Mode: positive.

MsmsSpectrum(spectrum="F1", precursor_mz=312.1650, precursor_charge="1+", masses=[87.0445, 89.0601, 103.0756, 117.0547, 123.0917, 133.0858, 147.1014, 149.0707, 165.1135, 177.1119, 193.0969, 239.1483, 267.1435, 297.1903], heights=[137, 720, 707, 199, 1000, 633, 145, 188, 137, 94, 273, 654, 185, 177], ann=["C4H7O2+", "C4H9O2+", "C5H11O2+", "C5H9O3+", "", "", "C7H15O3+", "", "", "C8H17O4+", "", "C10H23O6+", "C11H23O7+", ""])
Likely formula C12H22O8 ([M+NH4]+, ion C12H26NO8+). Another ion of the same compound would help confirm this. Observed at 138 s.

MsmsSpectrum(spectrum="F2", precursor_mz=317.1201, precursor_charge="1+", masses=[88.0768, 126.0928, 140.0915, 199.1332, 245.1018, 317.1201], heights=[6, 17, 5, 23, 7, 1000], ann=["", "", "", "C11H19O3+", "C11H17O6+", "precursor"])
Likely formula C12H22O8 ([M+Na]+, ion C12H22NaO8+). This scan alone may not settle the call. Observed at 139 s.
Chance of each structure for C12H22O8 [M+Na]+: O=C(O)CCOCCOCCOCCOCCC(=O)O (30%) | C=CC(=O)OCC(O)COCC(O)COCC(O)CO (5%) | none of these (65%)

MsmsSpectrum(spectrum="F3", precursor_mz=433.2072, precursor_charge="1+", masses=[83.0496, 89.0601, 111.0442, 127.0754, 129.0547, 133.0859, 155.0701, 156.0736, 173.0808, 217.1068, 261.1336, 389.1803, 415.2544, 433.2076], heights=[65, 117, 128, 40, 64, 86, 1000, 95, 204, 149, 29, 83, 26, 394], ann=["C5H7O+", "C4H9O2+", "C6H7O2+", "", "C6H9O3+", "", "", "", "C8H13O4+", "C10H17O5+", "", "C18H29O9+", "", "precursor"])
[M+H]+ of C20H32O10; best candidate, uncertain: 1,4,7,14,17,20-hexaoxacyclohexacosane-8,13,21,26-tetrone, O=C1CCCCC(=O)OCCOCCOC(=O)CCCCC(=O)OCCOCCO1. Class: Carboxylic acids and derivatives. Observed at 139 s.
Chance of each structure for C20H32O10 [M+H]+: 1,4,7,14,17,20-hexaoxacyclohexacosane-8,13,21,26-tetrone, O=C1CCCCC(=O)OCCOCCOC(=O)CCCCC(=O)OCCOCCO1 (66%) | none of these (34%)

MsmsSpectrum(spectrum="F4", precursor_mz=516.3008, precursor_charge="1+", masses=[87.0445, 89.0601, 99.0443, 111.0455, 133.0858, 155.0701, 177.1119, 261.1330, 301.0587, 302.0627, 305.1587, 319.0693, 499.2740, 500.2769], heights=[290, 671, 251, 176, 413, 163, 82, 76, 1000, 111, 86, 457, 361, 114], ann=["C4H7O2+", "C4H9O2+", "C5H7O2+", "", "", "", "C8H17O4+", "C12H21O6+", "", "", "", "", "C22H43O12+", ""])
Likely formula C22H42O12 ([M+NH4]+, ion C22H46NO12+). Observed at 140 s.
Chance of each structure for C22H42O12 [M+NH4]+: OCCOCCOCCOCCOC1COC2C(OCCOCCOCCOCCO)COC12 (18%) | O=C(CCCCC(=O)OCCOCCOCCOCCO)OCCOCCOCCOCCO (5%) | none of these (77%)

MsmsSpectrum(spectrum="F5", precursor_mz=358.2430, precursor_charge="1+", masses=[87.0453, 89.0601, 90.0645, 103.0756, 104.0802, 133.0858, 134.0894, 147.1014, 148.1069, 177.1119, 297.1951, 302.0501, 341.2163, 342.2202], heights=[29, 766, 29, 1000, 79, 586, 47, 419, 46, 179, 28, 28, 396, 80], ann=["", "C4H9O2+", "", "C5H11O2+ (piece *CCOCCOC)", "", "", "", "C7H15O3+ (piece *CCOCCOCCOC)", "", "C8H17O4+", "", "", "C15H33O8+", ""])
[M+NH4]+ of C15H32O8, probably COCCOCCOCCOCCOCCOCCOCCO. Observed at 141 s.
Chance of each structure for C15H32O8 [M+NH4]+: COCCOCCOCCOCCOCCOCCOCCO (76%) | none of these (24%)

MsmsSpectrum(spectrum="F6", precursor_mz=504.3376, precursor_charge="1+", masses=[87.0453, 89.0601, 90.0643, 107.0715, 131.0719, 133.0858, 134.0910, 177.1118, 221.1414, 239.1513, 327.2057, 459.2787, 460.2829, 504.3384], heights=[75, 1000, 48, 33, 38, 915, 65, 368, 73, 36, 37, 307, 74, 168], ann=["", "C4H9O2+", "", "", "", "", "", "C8H17O4+", "", "", "", "C20H43O11+", "", "precursor"])
[M+NH4]+ of C22H46O11; best candidate, uncertain: CCOCCOCCOCCOCCOCCOCCOCCOCCOCCOCCO. Class: Organooxygen compounds. Observed at 141 s.
Chance of each structure for C22H46O11 [M+NH4]+: CCOCCOCCOCCOCCOCCOCCOCCOCCOCCOCCO (64%) | OCCOCCOCCOCCOCCCCOCCOCCOCCOCCOCCO (3%) | none of these (33%)

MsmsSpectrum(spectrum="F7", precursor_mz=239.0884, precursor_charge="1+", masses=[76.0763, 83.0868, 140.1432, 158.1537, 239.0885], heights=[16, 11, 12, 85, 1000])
Ion formula C10H16NaO5+; adduct and structure open. Another ion of the same compound would help confirm this. Observed at 142 s.

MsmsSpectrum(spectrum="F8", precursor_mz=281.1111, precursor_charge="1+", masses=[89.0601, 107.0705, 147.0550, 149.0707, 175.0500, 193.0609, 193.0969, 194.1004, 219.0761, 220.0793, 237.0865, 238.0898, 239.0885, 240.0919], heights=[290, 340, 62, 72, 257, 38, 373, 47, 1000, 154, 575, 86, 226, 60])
By mass alone: 107.0705 C4H11O3+, 89.0601 C4H9O2+. Often a marker: 89.0601 (polyethylene glycol unit); isomers are possible. Observed at 143 s.

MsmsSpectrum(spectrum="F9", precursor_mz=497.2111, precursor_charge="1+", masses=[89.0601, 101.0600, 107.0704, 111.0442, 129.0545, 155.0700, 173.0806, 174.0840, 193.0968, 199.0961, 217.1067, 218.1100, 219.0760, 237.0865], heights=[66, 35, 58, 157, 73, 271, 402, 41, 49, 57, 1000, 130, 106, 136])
Probably not a sample metabolite as such: magnesium adduct ion, MgC17H37N4O9S+. Observed at 143 s.

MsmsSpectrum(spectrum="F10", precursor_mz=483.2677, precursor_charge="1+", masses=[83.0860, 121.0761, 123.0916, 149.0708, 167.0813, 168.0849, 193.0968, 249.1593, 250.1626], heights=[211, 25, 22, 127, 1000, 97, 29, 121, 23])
Formula candidates: C28H39N2O3S+ (94% of fragment height). By mass alone: 83.0860 C6H11+. Observed at 146 s.

MsmsSpectrum(spectrum="F11", precursor_mz=267.1687, precursor_charge="1+", masses=[83.0860, 84.0893, 121.0760, 123.0916, 124.0757, 149.0708, 150.0745, 167.0813, 168.0849, 193.0968, 249.1594], heights=[324, 27, 76, 50, 38, 269, 26, 1000, 110, 29, 23], ann=["C6H11+", "", "C7H9N2+", "C7H11N2+", "", "C8H9N2O+", "", "C8H11N2O2+", "", "", ""])
Ion formula probably C14H23N2O3+. Observed at 147 s.

MsmsSpectrum(spectrum="F12", precursor_mz=503.3075, precursor_charge="1+", masses=[87.0445, 89.0601, 90.0634, 107.0705, 131.0701, 133.0858, 134.0893, 177.1118, 239.0885, 289.1514], heights=[98, 1000, 44, 43, 26, 625, 45, 137, 583, 150], ann=["C4H7O2+", "C4H9O2+", "", "C4H11O3+", "", "", "", "C8H17O4+", "", ""])
[M+H]+ of C22H46O12; best candidate, uncertain: undecaethylene glycol, OCCOCCOCCOCCOCCOCCOCCOCCOCCOCCOCCO. Class: Organooxygen compounds. Observed at 148 s.
Chance of each structure for C22H46O12 [M+H]+: undecaethylene glycol, OCCOCCOCCOCCOCCOCCOCCOCCOCCOCCOCCO (61%) | none of these (39%)

MsmsSpectrum(spectrum="F13", precursor_mz=402.2689, precursor_charge="1+", masses=[87.0444, 89.0601, 90.0633, 103.0756, 104.0789, 123.0916, 133.0858, 134.0892, 147.1014, 149.0708, 177.1119, 182.1902, 385.2424, 386.2455], heights=[38, 775, 36, 1000, 65, 72, 547, 41, 355, 101, 154, 54, 239, 54], ann=["", "C4H9O2+", "", "C5H11O2+ (piece *CCOCCOC)", "", "", "", "", "C7H15O3+ (piece *CCOCCOCCOC)", "", "C8H17O4+", "C12H24N+", "C17H37O9+", ""])
[M+NH4]+ of C17H36O9, probably COCCOCCOCCOCCOCCOCCOCCOCCO. Class: Organooxygen compounds. Observed at 149 s.
Chance of each structure for C17H36O9 [M+NH4]+: COCCOCCOCCOCCOCCOCCOCCOCCO (77%) | none of these (23%)

MsmsSpectrum(spectrum="F14", precursor_mz=347.1665, precursor_charge="1+", masses=[88.0761, 213.1093, 238.0807, 301.1615, 347.1670], heights=[7, 14, 6, 14, 1000], ann=["", "C9H18NaO4+", "", "C13H26NaO6+", "precursor"])
Likely formula C14H28O8 ([M+Na]+, ion C14H28NaO8+). Another ion of the same compound would help confirm this. Observed at 149 s.

MsmsSpectrum(spectrum="F15", precursor_mz=342.2113, precursor_charge="1+", masses=[89.0601, 103.0756, 104.0789, 133.0858, 146.0409, 147.1013, 155.0462, 177.1118, 214.0671, 214.0856, 236.0800, 297.1902, 298.1935, 342.2115], heights=[232, 549, 36, 184, 54, 171, 62, 56, 136, 36, 1000, 254, 46, 48], ann=["C4H9O2+", "C5H11O2+", "", "", "", "C7H15O3+", "", "C8H17O4+", "", "", "", "C13H29O7+", "", "precursor"])
Likely formula C14H28O8 ([M+NH4]+, ion C14H32NO8+). This scan alone may not settle the call. Observed at 150 s.
Chance of each structure for C14H28O8 [M+NH4]+: COCCOCCOCCOCCOCCOCCOC=O (24%) | none of these (76%)

MsmsSpectrum(spectrum="F16", precursor_mz=358.1870, precursor_charge="1+", masses=[89.0601, 103.0756, 122.0839, 123.0919, 133.0859, 149.0708, 149.1071, 166.0973, 167.1177, 168.1212, 175.0863, 193.0969, 315.1807, 358.1868], heights=[61, 99, 138, 160, 45, 323, 116, 216, 1000, 111, 76, 183, 56, 73], ann=["", "C5H11O2+", "C7H10N2+•", "C7H11N2+", "", "C8H9N2O+", "C9H13N2+", "C8H12N3O+", "C9H15N2O+", "", "C10H11N2O+", "C10H13N2O2+", "C17H23N4O2+", "precursor"])
Likely formula C18H23N5O3 ([M+H]+, ion C18H24N5O3+). Observed at 151 s.

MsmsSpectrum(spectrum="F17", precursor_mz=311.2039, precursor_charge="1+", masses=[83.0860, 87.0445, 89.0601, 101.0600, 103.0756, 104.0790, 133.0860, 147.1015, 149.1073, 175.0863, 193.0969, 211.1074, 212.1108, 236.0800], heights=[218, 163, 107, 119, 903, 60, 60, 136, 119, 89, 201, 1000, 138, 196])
By mass alone: 103.0756 C5H11O2+, 101.0600 C5H9O2+, 89.0601 C4H9O2+, 87.0445 C4H7O2+, 83.0860 C6H11+. Observed at 152 s.

MsmsSpectrum(spectrum="F18", precursor_mz=429.2689, precursor_charge="1+", masses=[87.0445, 89.0601, 90.0634, 103.0756, 104.0790, 107.0704, 117.0911, 131.0704, 133.0858, 134.0892, 147.1014, 148.1052, 177.1121, 196.2058], heights=[66, 947, 39, 1000, 64, 23, 21, 23, 512, 40, 259, 25, 100, 26], ann=["C4H7O2+", "C4H9O2+", "", "C5H11O2+ (piece *CCOCCOC)", "", "", "", "", "", "", "C7H15O3+ (piece *CCOCCOCCOC)", "", "C8H17O4+", ""])
[M+H]+ of C19H40O10, probably nonaethylene glycol monomethyl ether, COCCOCCOCCOCCOCCOCCOCCOCCOCCO. Class: Organooxygen compounds. Observed at 153 s.
Chance of each structure for C19H40O10 [M+H]+: nonaethylene glycol monomethyl ether, COCCOCCOCCOCCOCCOCCOCCOCCOCCO (76%) | none of these (24%)

MsmsSpectrum(spectrum="F19", precursor_mz=474.3266, precursor_charge="1+", masses=[87.0446, 89.0601, 103.0756, 104.0791, 133.0858, 134.0910, 147.1013, 148.1048, 177.1119, 193.1003, 221.1412, 429.2688, 430.2708, 474.3262], heights=[77, 811, 1000, 62, 749, 44, 470, 48, 271, 47, 39, 339, 66, 491], ann=["C4H7O2+", "C4H9O2+", "C5H11O2+", "", "", "", "C7H15O3+", "", "C8H17O4+", "", "", "C19H41O10+", "", "precursor"])
Likely formula C21H44O10 ([M+NH4]+, ion C21H48NO10+). Class: Organooxygen compounds. This scan alone may not settle the call. Observed at 154 s.

MsmsSpectrum(spectrum="F20", precursor_mz=547.3313, precursor_charge="1+", masses=[87.0445, 89.0601, 90.0634, 107.0706, 131.0702, 133.0858, 134.0891, 177.1120], heights=[117, 1000, 56, 47, 33, 584, 42, 128], ann=["C4H7O2+", "C4H9O2+ (piece *CCOCCO)", "", "C4H11O3+ (piece *OCCOCCO)", "", "", "", "C8H17O4+ (piece *CCOCCOCCOCCO)"])
[M+H]+ of C24H50O13, probably dodecaethylene glycol, OCCOCCOCCOCCOCCOCCOCCOCCOCCOCCOCCOCCO. Observed at 154 s.
Chance of each structure for C24H50O13 [M+H]+: dodecaethylene glycol, OCCOCCOCCOCCOCCOCCOCCOCCOCCOCCOCCOCCO (84%) | none of these (16%)

MsmsSpectrum(spectrum="F21", precursor_mz=592.3886, precursor_charge="1+", masses=[87.0454, 89.0601, 131.0719, 133.0858, 134.0904, 175.0986, 177.1120, 221.1404, 327.2050, 355.0749, 485.7648, 547.3333, 548.3443, 592.3926], heights=[110, 1000, 27, 915, 36, 31, 359, 51, 35, 35, 33, 175, 36, 187], ann=["", "C4H9O2+", "", "", "", "", "C8H17O4+", "", "", "", "", "C24H51O13+", "", "precursor"])
Likely formula C26H54O13 ([M+NH4]+, ion C26H58NO13+). Class: Organooxygen compounds. Observed at 155 s.
Chance of each structure for C26H54O13 [M+NH4]+: CCOCCOCCOCCOCCOCCOCCOCCOCCOCCOCCOCCOCCO (43%) | OCCOCCOCCOCCOCCOCCCCOCCOCCOCCOCCOCCOCCO (5%) | none of these (52%)

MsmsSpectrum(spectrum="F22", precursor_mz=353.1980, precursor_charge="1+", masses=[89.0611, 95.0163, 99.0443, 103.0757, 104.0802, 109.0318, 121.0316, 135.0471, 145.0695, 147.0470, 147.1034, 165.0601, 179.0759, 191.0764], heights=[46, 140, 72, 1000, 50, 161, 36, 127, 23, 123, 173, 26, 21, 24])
Formula candidates: C16H33O6S+ (59% of fragment height). By mass alone: 103.0757 C5H11O2+, 99.0443 C5H7O2+. Observed at 156 s.

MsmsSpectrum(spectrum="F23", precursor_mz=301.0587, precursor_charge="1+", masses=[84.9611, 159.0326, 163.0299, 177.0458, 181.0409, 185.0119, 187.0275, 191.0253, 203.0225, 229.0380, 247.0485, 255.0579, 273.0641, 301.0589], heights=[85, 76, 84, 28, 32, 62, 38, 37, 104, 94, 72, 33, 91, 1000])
Reads as metal adduct ion. Observed at 157 s.

MsmsSpectrum(spectrum="F24", precursor_mz=490.3219, precursor_charge="1+", masses=[87.0445, 89.0601, 90.0634, 103.0756, 104.0789, 133.0858, 134.0892, 147.1014, 148.1049, 177.1118, 221.1378, 473.2951, 474.2992, 490.3216], heights=[76, 891, 42, 1000, 60, 624, 47, 384, 37, 193, 37, 136, 43, 41], ann=["C4H7O2+", "C4H9O2+", "", "C5H11O2+ (piece *CCOCCOC)", "", "", "", "C7H15O3+ (piece *CCOCCOCCOC)", "", "C8H17O4+", "", "C21H45O11+", "", "precursor"])
[M+NH4]+ of C21H44O11, probably COCCOCCOCCOCCOCCOCCOCCOCCOCCOCCO. Class: Organooxygen compounds. Observed at 158 s.
Chance of each structure for C21H44O11 [M+NH4]+: COCCOCCOCCOCCOCCOCCOCCOCCOCCOCCO (75%) | none of these (25%)

MsmsSpectrum(spectrum="F25", precursor_mz=372.2589, precursor_charge="1+", masses=[89.0601, 103.0756, 104.0789, 133.0859, 147.1014, 148.1047, 191.1276, 355.2320, 372.2586], heights=[50, 1000, 67, 40, 379, 38, 25, 52, 109], ann=["C4H9O2+ (piece *COCCOC)", "C5H11O2+ (piece *CCOCCOC)", "", "", "C7H15O3+ (piece *CCOCCOCCOC)", "", "", "C16H35O8+", "precursor"])
[M+NH4]+ of C16H34O8, probably COCCOCCOCCOCCOCCOCCOCCOC. Observed at 158 s.
Chance of each structure for C16H34O8 [M+NH4]+: COCCOCCOCCOCCOCCOCCOCCOC (80%) | none of these (20%)

MsmsSpectrum(spectrum="F26", precursor_mz=199.0961, precursor_charge="1+", masses=[83.0860, 89.0601, 98.0604, 99.0443, 100.0758, 100.1124, 111.0442, 112.0475, 116.0708, 116.1435, 128.9505, 146.9609, 149.0708, 155.0701], heights=[52, 150, 69, 107, 53, 86, 1000, 85, 117, 87, 59, 73, 44, 231], ann=["C6H11+", "C4H9O2+", "", "C5H7O2+", "", "", "C6H7O2+", "", "", "", "", "", "", ""])
Ion formula C10H15O4+; adduct and structure open. This scan alone may not settle the call. Observed at 160 s.

MsmsSpectrum(spectrum="F27", precursor_mz=287.1472, precursor_charge="1+", masses=[155.0699, 173.0807, 205.0155, 214.0584, 215.0617, 232.0687, 244.0663, 287.1474], heights=[23, 62, 42, 763, 94, 21, 64, 1000], ann=["", "C7H10N4Na+", "", "C9H9N3NaO2+", "", "", "", "precursor"])
Ion formula probably C13H20N4NaO2+. Another ion of the same compound would help confirm this. Observed at 160 s.

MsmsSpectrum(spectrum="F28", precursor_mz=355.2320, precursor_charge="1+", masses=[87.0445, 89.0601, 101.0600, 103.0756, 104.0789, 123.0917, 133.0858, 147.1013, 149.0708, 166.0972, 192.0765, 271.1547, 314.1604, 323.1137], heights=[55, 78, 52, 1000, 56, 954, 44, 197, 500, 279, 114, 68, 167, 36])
[M+H]+ of C16H34O8; best candidate, uncertain: COCCOCCOCCOCCOCCOCCOCCOC. Some main peaks are unassigned, so the spectrum may be mixed. Observed at 160 s.

MsmsSpectrum(spectrum="F29", precursor_mz=278.1594, precursor_charge="1+", masses=[83.0495, 89.0601, 111.0442, 127.0752, 129.0545, 155.0699, 156.0734, 173.0806, 174.0839, 217.1065, 236.0799, 261.1327, 262.1360], heights=[29, 50, 98, 21, 29, 643, 67, 388, 45, 78, 29, 1000, 171], ann=["", "C4H9O2+", "C6H7O2+", "", "", "", "", "C8H13O4+", "", "C10H17O5+", "", "C12H21O6+", ""])
[M+NH4]+ of C12H20O6; best candidate, uncertain: 1,4,7,10-tetraoxacyclohexadecane-11,16-dione, O=C1CCCCC(=O)OCCOCCOCCO1. Observed at 160 s.
Chance of each structure for C12H20O6 [M+NH4]+: 1,4,7,10-tetraoxacyclohexadecane-11,16-dione, O=C1CCCCC(=O)OCCOCCOCCO1 (61%) | none of these (39%)

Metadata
Species: Homo sapiens
Instrument: Q Exactive
Study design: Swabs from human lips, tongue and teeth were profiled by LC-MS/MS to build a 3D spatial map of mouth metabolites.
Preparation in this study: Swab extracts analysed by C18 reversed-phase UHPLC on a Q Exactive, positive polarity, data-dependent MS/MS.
Material: mouth swab
Method: C18 RP-UHPLC, Q Exactive, positive mode
Project: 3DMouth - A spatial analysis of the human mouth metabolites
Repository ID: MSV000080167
